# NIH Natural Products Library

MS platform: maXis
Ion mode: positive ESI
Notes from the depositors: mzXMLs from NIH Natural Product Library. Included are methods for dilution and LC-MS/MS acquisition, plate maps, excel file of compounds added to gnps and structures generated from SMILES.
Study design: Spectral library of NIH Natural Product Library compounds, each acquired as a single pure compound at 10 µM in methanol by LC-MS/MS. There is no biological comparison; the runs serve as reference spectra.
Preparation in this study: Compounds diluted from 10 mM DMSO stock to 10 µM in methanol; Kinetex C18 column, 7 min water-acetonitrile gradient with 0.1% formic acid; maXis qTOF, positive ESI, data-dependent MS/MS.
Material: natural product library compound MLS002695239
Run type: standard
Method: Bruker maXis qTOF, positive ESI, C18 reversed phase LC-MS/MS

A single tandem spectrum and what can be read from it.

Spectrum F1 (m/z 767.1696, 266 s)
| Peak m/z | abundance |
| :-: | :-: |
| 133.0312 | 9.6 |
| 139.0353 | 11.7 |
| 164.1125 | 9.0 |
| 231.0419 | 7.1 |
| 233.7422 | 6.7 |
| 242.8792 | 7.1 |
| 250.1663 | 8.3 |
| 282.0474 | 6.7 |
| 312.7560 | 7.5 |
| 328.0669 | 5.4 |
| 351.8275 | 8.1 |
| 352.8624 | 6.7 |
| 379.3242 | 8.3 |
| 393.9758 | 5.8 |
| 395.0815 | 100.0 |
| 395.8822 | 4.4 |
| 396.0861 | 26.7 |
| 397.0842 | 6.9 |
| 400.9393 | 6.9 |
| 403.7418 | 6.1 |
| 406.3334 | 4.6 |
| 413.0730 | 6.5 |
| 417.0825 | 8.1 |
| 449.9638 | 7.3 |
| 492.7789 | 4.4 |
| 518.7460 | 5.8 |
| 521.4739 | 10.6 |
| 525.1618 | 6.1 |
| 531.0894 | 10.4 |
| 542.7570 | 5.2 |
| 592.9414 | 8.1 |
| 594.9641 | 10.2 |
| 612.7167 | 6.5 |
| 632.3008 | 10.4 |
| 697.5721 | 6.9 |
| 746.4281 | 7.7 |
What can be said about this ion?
[2M+Na]+ of C19H14F2N2O4; probably O=C1OC(N2C(=O)CCC2C(=O)Nc2ccc(F)c(F)c2)c2ccccc21 or a near isomer. This ion alone may not settle the call.
